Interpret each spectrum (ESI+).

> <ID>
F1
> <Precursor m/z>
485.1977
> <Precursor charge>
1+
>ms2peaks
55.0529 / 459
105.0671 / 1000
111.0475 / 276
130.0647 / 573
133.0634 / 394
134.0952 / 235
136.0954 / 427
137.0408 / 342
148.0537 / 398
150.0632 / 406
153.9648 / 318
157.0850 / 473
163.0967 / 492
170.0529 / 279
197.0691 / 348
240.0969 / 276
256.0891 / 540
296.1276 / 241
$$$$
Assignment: Best ion formula, uncertain: C21H34NaO11+. Another ion of the same compound would help confirm this. tR 1.8 min.
Annotated peaks: 163.0967 C7H15O4+; 157.0850 C8H13O3+; 55.0529 C4H7+

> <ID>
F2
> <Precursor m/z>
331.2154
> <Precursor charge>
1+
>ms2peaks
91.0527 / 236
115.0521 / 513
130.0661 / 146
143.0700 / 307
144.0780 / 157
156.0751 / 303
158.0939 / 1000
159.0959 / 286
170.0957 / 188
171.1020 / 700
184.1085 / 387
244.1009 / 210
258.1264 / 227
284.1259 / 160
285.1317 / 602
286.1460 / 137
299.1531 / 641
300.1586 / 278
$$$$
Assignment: Best ion formula, uncertain: C23H27N2+. A better scan would help confirm this. Some main peaks are unassigned, so the spectrum may be mixed. tR 1.8 min.

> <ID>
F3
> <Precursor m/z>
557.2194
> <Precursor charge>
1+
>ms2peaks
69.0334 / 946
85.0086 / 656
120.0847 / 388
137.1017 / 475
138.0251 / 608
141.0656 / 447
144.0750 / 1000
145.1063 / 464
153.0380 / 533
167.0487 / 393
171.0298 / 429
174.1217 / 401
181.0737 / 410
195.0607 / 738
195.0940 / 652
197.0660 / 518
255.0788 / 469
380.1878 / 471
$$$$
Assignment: Low-mass fragments fit 174.1217 C7H16N3O2+, 144.0750 C5H10N3O2+. Formula: undetermined. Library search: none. tR 1.8 min.

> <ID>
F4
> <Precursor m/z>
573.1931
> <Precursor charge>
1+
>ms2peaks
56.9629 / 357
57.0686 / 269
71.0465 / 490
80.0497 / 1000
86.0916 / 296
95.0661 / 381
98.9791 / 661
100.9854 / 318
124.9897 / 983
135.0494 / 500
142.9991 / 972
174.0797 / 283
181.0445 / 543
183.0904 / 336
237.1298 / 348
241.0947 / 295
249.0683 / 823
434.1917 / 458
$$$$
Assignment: Low-mass fragments fit 80.0497 C5H6N+, 57.0686 C4H9+. Formula: undetermined. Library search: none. tR 1.8 min.

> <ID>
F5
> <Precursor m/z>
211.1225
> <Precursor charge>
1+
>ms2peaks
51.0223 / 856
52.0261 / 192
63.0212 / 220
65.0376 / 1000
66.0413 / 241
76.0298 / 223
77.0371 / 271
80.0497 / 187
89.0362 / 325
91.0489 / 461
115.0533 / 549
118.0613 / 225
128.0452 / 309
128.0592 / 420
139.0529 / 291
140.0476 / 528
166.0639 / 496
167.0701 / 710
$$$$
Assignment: C14H15N2+; most likely C14H14N2 as [M+H]+. No structure assigned. tR 1.9 min.
Chance of each structure for C14H14N2 [M+H]+: N,N-diphenylaziridin-1-amine, c1ccc(N(c2ccccc2)N2CC2)cc1: 7%; 2-ethenyl-1,1-diphenylhydrazine, C=CNN(c1ccccc1)c1ccccc1: 5%; something else: 88%
Annotated peaks: 166.0639 C12H8N+ (loss of C2H7N); 140.0476 C10H6N+ (loss of C4H9N); 139.0529 C11H7+ (loss of C3H8N2); 115.0533 C9H7+ (loss of C5H8N2); 80.0497 C5H6N+; 77.0371 C6H5+; 65.0376 C5H5+; 63.0212 C5H3+; 51.0223 C4H3+

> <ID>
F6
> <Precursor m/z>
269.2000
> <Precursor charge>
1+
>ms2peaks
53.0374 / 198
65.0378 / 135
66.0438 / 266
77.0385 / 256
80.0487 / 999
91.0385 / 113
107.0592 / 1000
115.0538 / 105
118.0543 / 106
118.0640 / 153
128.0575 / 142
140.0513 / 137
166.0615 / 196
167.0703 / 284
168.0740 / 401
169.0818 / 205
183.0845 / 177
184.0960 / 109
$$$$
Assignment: C18H25N2+; most likely C18H24N2 as [M+H]+. No structure assigned. A better scan would help confirm this. tR 1.9 min.
Chance of each structure for C18H24N2 [M+H]+: 6PPD, CC(C)CC(C)Nc1ccc(Nc2ccccc2)cc1: 22%; 4-N-hexan-2-yl-1-N-phenylbenzene-1,4-diamine, CCCCC(C)Nc1ccc(Nc2ccccc2)cc1: 11%; something else: 67%
Annotated peaks: 118.0640 C8H8N+; 115.0538 C9H7+; 107.0592 C6H7N2+; 80.0487 C5H6N+; 77.0385 C6H5+; 65.0378 C5H5+; 53.0374 C4H5+

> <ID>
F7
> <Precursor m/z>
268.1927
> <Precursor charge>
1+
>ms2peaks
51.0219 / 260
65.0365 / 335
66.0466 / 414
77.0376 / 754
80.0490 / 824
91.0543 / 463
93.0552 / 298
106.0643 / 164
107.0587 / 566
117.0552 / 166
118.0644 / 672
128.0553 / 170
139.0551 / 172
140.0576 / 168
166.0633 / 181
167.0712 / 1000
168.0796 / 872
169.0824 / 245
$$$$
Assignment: Low-mass fragments fit 91.0543 C7H7+. Often a marker: 91.0543 (benzyl or tropylium); isomers are possible. Formula: undetermined. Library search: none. tR 1.9 min.

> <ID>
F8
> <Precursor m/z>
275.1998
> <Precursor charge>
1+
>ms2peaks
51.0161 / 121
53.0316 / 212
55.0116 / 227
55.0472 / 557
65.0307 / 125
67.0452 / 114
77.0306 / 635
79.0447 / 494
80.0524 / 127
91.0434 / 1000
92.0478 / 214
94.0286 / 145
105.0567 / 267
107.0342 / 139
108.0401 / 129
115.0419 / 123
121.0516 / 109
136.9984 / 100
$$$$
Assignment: Ion formula C18H27O2+; adduct and structure open. A better scan would help confirm this. Some main peaks are unassigned, so the spectrum may be mixed. tR 1.9 min.

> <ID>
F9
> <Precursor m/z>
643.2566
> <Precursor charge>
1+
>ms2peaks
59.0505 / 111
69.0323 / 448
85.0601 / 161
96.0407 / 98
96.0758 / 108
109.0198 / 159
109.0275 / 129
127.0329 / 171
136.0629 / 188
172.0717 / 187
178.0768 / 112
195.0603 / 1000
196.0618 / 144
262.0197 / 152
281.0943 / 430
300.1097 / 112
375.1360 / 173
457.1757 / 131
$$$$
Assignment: Low-mass fragments fit 59.0505 C3H7O+. Formula: undetermined. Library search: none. tR 2.0 min.

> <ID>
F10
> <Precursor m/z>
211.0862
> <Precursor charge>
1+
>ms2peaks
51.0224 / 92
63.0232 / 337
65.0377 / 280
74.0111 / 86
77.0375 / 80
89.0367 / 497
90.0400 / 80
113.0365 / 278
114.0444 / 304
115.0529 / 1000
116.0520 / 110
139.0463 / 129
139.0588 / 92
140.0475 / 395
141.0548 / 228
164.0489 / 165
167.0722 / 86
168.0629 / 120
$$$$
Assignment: C13H11N2O+; most likely C13H10N2O as [M+H]+. No structure assigned. tR 2.0 min.
Annotated peaks: 140.0475 C10H6N+ (loss of C3H5NO); 115.0529 C9H7+ (loss of C4H4N2O); 89.0367 C7H5+; 77.0375 C6H5+; 65.0377 C5H5+; 63.0232 C5H3+; 51.0224 C4H3+

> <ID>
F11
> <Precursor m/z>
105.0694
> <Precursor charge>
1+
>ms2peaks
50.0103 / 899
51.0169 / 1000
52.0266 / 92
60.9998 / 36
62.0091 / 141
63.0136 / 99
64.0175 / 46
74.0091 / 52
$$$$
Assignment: Ion formula C8H9+; adduct and structure open. Some main peaks are unassigned, so the spectrum may be mixed. tR 2.0 min.

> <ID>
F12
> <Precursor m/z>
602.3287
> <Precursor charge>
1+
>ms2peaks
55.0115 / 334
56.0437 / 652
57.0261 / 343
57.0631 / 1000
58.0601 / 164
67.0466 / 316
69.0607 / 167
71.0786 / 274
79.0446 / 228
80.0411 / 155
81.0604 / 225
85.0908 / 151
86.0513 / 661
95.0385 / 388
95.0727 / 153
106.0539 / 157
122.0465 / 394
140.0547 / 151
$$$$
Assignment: Formula: undetermined. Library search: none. tR 2.0 min.

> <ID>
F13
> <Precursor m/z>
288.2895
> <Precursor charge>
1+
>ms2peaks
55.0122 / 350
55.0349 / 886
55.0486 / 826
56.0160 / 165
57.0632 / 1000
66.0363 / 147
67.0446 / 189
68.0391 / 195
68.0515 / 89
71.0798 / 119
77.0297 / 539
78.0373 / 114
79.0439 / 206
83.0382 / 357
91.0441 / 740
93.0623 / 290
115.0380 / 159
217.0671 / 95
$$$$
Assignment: Ion formula C17H38NO2+; adduct and structure open. A better scan would help confirm this. Some main peaks are unassigned, so the spectrum may be mixed. tR 2.0 min.

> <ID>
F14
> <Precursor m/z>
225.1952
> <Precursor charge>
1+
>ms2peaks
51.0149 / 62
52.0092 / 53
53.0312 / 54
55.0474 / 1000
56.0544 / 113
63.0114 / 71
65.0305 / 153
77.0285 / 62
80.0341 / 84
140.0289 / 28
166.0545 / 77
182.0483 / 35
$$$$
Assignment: Ion formula C13H25N2O+; adduct and structure open. A better scan would help confirm this. Some main peaks are unassigned, so the spectrum may be mixed. tR 2.0 min.

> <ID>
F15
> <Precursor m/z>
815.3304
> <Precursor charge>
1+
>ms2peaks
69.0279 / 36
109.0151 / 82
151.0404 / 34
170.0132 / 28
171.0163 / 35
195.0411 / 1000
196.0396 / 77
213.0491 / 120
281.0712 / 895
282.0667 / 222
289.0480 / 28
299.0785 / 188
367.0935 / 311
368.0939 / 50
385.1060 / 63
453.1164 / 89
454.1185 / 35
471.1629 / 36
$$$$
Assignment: Likely CC(O)CC(=O)OC(C)CC(=O)OC(C)CC(=O)OC(C)CC(=O)OC(C)CC(=O)OC(C)CC(=O)OC(C)CC(=O)OC(C)CC(=O)OC(C)CC(=O)O (C36H56O19, [M+Na]+). Likely class: Carboxylic acids and derivatives. A better scan would help confirm this. tR 2.1 min.
Chance of each structure for C36H56O19 [M+Na]+: CC(O)CC(=O)OC(C)CC(=O)OC(C)CC(=O)OC(C)CC(=O)OC(C)CC(=O)OC(C)CC(=O)OC(C)CC(=O)OC(C)CC(=O)OC(C)CC(=O)O: 74%; something else: 26%
Annotated peaks: 453.1164 C15H26NaO14+; 195.0411 C11H8NaO2+

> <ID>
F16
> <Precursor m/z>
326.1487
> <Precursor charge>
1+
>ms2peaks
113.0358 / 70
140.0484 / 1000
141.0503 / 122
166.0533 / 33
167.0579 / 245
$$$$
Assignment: C18H20N3O3+; most likely C18H19N3O3 as [M+H]+. No structure assigned. tR 2.2 min.
Chance of each structure for C18H19N3O3 [M+H]+: CC(C)CC(NC(=O)c1cc2c(cn1)[nH]c1ccccc12)C(=O)O: 7%; CCC(C)C(NC(=O)c1cc2c(cn1)[nH]c1ccccc12)C(=O)O: 7%; something else: 86%
Annotated peaks: 140.0484 C10H6N+; 113.0358 C4H5N2O2+

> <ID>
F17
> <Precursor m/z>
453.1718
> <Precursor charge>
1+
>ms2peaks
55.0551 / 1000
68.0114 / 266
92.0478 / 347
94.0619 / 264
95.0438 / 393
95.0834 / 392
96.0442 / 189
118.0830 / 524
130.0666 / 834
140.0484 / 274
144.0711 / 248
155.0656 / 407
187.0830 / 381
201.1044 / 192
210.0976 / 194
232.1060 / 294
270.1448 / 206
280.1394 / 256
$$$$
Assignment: Low-mass fragments fit 68.0114 C3H2NO+, 55.0551 C4H7+. Formula: undetermined. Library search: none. tR 2.2 min.

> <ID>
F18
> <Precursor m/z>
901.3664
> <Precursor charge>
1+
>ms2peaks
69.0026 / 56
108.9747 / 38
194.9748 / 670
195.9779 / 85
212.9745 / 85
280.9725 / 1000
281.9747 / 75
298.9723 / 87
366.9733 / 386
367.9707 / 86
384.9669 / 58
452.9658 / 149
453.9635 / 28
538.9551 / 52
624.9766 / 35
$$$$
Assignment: Likely CC(O)CC(=O)OC(C)CC(=O)OC(C)CC(=O)OC(C)CC(=O)OC(C)CC(=O)OC(C)CC(=O)OC(C)CC(=O)OC(C)CC(=O)OC(C)CC(=O)OC(C)CC(=O)O (C40H62O21, [M+Na]+). Likely class: Carboxylic acids and derivatives. A better scan would help confirm this. tR 2.2 min.
Chance of each structure for C40H62O21 [M+Na]+: CC(O)CC(=O)OC(C)CC(=O)OC(C)CC(=O)OC(C)CC(=O)OC(C)CC(=O)OC(C)CC(=O)OC(C)CC(=O)OC(C)CC(=O)OC(C)CC(=O)OC(C)CC(=O)O: 72%; something else: 28%
Annotated peaks: 298.9723 C3H7O16+; 280.9725 C5H6NaO12+

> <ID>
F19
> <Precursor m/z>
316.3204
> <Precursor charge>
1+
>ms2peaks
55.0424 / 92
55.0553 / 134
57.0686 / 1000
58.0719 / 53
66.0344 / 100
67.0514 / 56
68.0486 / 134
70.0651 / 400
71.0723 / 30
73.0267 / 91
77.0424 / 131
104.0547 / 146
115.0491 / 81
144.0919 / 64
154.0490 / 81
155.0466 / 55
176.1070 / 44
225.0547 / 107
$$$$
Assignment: [M+H]+ of C19H41NO2; a weak lead is 2-[2-hydroxyethyl(pentadecyl)amino]ethanol, CCCCCCCCCCCCCCCN(CCO)CCO or something close to it. Likely class: Organonitrogen compounds. tR 2.3 min.
Chance of each structure for C19H41NO2 [M+H]+: 2-[2-hydroxyethyl(pentadecyl)amino]ethanol, CCCCCCCCCCCCCCCN(CCO)CCO: 52%; something else: 48%
Annotated peaks: 73.0267 C3H5O2+; 70.0651 C4H8N+; 68.0486 C4H6N+; 57.0686 C4H9+; 55.0553 C4H7+

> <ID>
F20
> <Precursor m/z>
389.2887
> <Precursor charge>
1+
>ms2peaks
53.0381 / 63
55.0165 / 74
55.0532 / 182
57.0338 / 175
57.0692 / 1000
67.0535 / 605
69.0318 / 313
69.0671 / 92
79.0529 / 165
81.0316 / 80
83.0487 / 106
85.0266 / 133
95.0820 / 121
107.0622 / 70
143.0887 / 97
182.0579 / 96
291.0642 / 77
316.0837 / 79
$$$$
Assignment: Candidate ion formulas, none certain: C21H41O6+ 0.68. The first would be C21H40O6 as [M+H]+. Under C21H41O6+: assigned ions: 85.0266 C4H5O2+, 83.0487 C5H7O+, 81.0316 C5H5O+, 79.0529 C6H7+, 69.0318 C4H5O+, 67.0535 C5H7+, 57.0692 C4H9+, 57.0338 C3H5O+, 55.0532 C4H7+, 55.0165 C3H3O+, 53.0381 C4H5+. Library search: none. tR 2.3 min.

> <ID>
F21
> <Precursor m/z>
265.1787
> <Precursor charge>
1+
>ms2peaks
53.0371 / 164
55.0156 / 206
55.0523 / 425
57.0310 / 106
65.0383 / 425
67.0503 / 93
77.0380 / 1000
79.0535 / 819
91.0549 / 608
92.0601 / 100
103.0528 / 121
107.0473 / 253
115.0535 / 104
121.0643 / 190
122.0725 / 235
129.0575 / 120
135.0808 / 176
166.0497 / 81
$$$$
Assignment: C16H25O3+; most likely C16H24O3 as [M+H]+. No structure assigned. tR 2.3 min.
Annotated peaks: 135.0808 C9H11O+; 121.0643 C8H9O+; 115.0535 C9H7+; 107.0473 C7H7O+; 103.0528 C8H7+; 91.0549 C7H7+; 79.0535 C6H7+; 77.0380 C6H5+; 65.0383 C5H5+; 53.0371 C4H5+

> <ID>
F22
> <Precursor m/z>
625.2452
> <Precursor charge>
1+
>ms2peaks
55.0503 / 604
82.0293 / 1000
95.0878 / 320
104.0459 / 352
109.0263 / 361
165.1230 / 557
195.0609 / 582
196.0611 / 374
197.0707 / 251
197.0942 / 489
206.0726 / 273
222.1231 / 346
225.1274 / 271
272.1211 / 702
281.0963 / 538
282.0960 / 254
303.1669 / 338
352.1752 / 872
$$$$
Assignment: Low-mass fragments fit 82.0293 C4H4NO+. Formula: undetermined. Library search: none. tR 2.3 min.

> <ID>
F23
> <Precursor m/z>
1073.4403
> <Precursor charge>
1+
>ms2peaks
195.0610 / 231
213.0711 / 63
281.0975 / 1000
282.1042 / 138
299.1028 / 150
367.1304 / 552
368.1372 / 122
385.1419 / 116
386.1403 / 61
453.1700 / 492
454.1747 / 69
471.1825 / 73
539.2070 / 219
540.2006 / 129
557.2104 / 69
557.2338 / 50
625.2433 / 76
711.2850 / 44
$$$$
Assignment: C48H74NaO25+; most likely C48H74O25 as [M+Na]+. No structure assigned. Likely class: Carboxylic acids and derivatives. tR 2.4 min.
Chance of each structure for C48H74O25 [M+Na]+: CC(O)CC(=O)OC(C)CC(=O)OC(C)CC(=O)OC(C)CC(=O)OC(C)CC(=O)OC(C)CC(=O)OC(C)CC(=O)OC(C)CC(=O)OC(C)CC(=O)OC(C)CC(=O)OC(C)CC(=O)OC(C)CC(=O)O (in silico): 22%; something else: 78%
Annotated peaks: 195.0610 C8H12NaO4+

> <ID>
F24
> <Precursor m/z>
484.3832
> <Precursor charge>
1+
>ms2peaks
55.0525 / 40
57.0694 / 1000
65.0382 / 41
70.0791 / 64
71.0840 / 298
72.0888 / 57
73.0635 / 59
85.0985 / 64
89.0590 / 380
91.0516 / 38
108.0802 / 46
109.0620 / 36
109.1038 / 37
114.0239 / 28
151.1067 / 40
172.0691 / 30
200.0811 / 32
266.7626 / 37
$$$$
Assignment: C24H54NO8+; most likely C24H50O8 as [M+NH4]+. No structure assigned. Likely class: Organooxygen compounds. tR 2.4 min.
Chance of each structure for C24H50O8 [M+NH4]+: CCCCCCCCCCOCCOCCOCCOCCOCCOCCOCCO: 50%; CC(C)CCCCCCCOCCOCCOCCOCCOCCOCCOCCO: 5%; CCCCCCCCOCCOCCOCCOCCOCCOCCOCCOCC: 4%; something else: 41%
Annotated peaks: 89.0590 C4H9O2+; 73.0635 C4H9O+; 71.0840 C5H11+; 65.0382 C5H5+; 57.0694 C4H9+

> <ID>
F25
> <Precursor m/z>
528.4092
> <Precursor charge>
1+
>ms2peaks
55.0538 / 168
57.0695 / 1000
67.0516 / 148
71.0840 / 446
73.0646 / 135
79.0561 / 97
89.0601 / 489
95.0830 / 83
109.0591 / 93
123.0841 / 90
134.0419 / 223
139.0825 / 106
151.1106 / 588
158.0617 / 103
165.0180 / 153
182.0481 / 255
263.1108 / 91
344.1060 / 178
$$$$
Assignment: Likely CCCCCCCCCCOCCOCCOCCOCCOCCOCCOCCOCCO or a close isomer (C26H54O9, [M+NH4]+). tR 2.4 min.
Chance of each structure for C26H54O9 [M+NH4]+: CCCCCCCCCCOCCOCCOCCOCCOCCOCCOCCOCCO: 71%; something else: 29%
Annotated peaks: 263.1108 C11H19O7+; 151.1106 C10H15O+; 89.0601 C4H9O2+; 73.0646 C4H9O+; 71.0840 C5H11+; 57.0695 C4H9+; 55.0538 C4H7+

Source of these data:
Species: Antarctic bacteria
Acquired on: Agilent QTOF
Medium: M2
Study: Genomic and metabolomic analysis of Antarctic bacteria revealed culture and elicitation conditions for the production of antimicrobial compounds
